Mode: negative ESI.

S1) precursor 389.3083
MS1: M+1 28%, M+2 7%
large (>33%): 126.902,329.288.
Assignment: Ion formula probably C25H41O3-. This scan alone may not settle the call. Some main peaks are unassigned, so the spectrum may be mixed. RT 10.1 min.

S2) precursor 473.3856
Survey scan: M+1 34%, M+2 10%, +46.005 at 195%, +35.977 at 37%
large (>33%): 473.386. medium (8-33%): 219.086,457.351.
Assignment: Ion formula probably C27H53O6-. Another ion of the same compound would help confirm this. RT 10.0 min.

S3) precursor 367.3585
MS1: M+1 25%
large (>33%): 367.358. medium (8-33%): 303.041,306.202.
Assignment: Composition C24H47O2-; not identified further. This scan alone may not settle the call. RT 10.1 min.

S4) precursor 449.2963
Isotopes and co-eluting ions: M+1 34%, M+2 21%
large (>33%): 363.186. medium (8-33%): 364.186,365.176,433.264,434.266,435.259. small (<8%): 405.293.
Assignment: Formula candidates: C24H41N4O2S- (score 0.23, explains 58%). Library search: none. RT 10.2 min.

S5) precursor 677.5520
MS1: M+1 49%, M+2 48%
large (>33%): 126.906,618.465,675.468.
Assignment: Reads as inorganic or metal-containing ion. This scan alone may not settle the call. RT 10.4 min.

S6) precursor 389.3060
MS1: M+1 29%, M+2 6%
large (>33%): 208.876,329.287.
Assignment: Composition C25H41O3-; not identified further. This scan alone may not settle the call. RT 10.1 min.

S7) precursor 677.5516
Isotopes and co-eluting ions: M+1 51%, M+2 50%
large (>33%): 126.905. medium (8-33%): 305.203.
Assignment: Ion formula probably C39H78ClO6-. Another ion of the same compound would help confirm this. Some main peaks are unassigned, so the spectrum may be mixed. RT 10.2 min.

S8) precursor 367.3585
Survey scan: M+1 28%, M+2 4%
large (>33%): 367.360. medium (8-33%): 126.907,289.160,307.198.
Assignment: Ion formula probably C24H47O2-. RT 10.1 min.

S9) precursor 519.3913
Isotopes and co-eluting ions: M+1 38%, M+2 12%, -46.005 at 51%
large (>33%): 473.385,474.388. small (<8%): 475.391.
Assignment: Ion formula probably C28H55O8-. RT 10.0 min.
Fragment ions: m/z 473.385 C27H53O6-

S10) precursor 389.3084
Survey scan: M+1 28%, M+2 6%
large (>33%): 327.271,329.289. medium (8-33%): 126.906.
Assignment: Composition C25H41O3-; not identified further. This scan alone may not settle the call. Some main peaks are unassigned, so the spectrum may be mixed. RT 9.9 min.

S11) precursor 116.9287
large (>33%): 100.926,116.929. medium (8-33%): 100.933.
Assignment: Reads as inorganic or metal-containing ion. This scan alone may not settle the call. RT 10.2 min.

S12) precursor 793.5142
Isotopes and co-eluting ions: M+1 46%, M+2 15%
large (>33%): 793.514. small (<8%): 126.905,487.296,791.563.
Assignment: A weak lead: SQDG 32:0, C41H78O12S, [M-H]-. RT 10.0 min.

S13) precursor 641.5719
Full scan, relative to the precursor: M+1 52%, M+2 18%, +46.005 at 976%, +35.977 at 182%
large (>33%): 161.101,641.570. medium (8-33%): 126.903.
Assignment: Composition C39H77O6-; not identified further. This scan alone may not settle the call. RT 10.1 min.

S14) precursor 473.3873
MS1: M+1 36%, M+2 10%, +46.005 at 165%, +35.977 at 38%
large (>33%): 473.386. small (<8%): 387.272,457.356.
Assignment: Ion formula probably C27H53O6-. This scan alone may not settle the call. RT 10.2 min.

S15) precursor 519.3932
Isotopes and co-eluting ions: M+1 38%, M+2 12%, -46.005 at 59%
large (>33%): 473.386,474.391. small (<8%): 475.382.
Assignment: Ion formula probably C28H55O8-. RT 10.3 min.
Fragment ions: m/z 473.386 C27H53O6-

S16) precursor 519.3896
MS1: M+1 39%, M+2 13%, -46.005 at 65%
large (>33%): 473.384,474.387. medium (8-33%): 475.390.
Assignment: Composition C28H55O8-; not identified further. This scan alone may not settle the call. RT 10.4 min.
Fragment ions: m/z 473.384 C27H53O6-

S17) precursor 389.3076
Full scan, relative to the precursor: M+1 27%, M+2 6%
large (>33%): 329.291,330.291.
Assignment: Composition C25H41O3-; not identified further. This scan alone may not settle the call. Some main peaks are unassigned, so the spectrum may be mixed. RT 9.9 min.

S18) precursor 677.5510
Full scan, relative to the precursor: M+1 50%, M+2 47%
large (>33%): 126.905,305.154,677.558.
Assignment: Reads as inorganic or metal-containing ion. This scan alone may not settle the call. RT 9.9 min.

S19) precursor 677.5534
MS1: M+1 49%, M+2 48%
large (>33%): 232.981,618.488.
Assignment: Reads as inorganic or metal-containing ion. This scan alone may not settle the call. RT 10.2 min.

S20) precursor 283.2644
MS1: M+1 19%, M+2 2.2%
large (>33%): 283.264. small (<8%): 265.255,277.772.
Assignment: Composition C18H35O2-; not identified further. This scan alone may not settle the call. RT 9.9 min.

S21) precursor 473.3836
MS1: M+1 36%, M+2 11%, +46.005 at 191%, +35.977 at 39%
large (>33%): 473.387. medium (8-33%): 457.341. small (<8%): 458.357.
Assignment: Ion formula probably C27H53O6-. Another ion of the same compound would help confirm this. RT 10.1 min.

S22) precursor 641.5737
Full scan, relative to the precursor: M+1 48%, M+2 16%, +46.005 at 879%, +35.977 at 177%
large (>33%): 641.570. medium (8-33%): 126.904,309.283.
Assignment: Ion formula probably C39H77O6-. This scan alone may not settle the call. RT 10.2 min.

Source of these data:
Source: Asparagopsis taxiformis
Acquired on: Bruker timsTOF
Preparation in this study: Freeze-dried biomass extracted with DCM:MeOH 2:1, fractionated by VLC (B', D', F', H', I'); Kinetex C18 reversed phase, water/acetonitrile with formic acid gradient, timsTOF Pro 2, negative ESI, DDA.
Sampling year: 2022
Time: Summer
Material: gametophyte thalli
Sample: site: Shikmona; chromatography: Reversed phase; Phenomenex Kinetex C18 (50 x 2.1mm,1.7um)
Project: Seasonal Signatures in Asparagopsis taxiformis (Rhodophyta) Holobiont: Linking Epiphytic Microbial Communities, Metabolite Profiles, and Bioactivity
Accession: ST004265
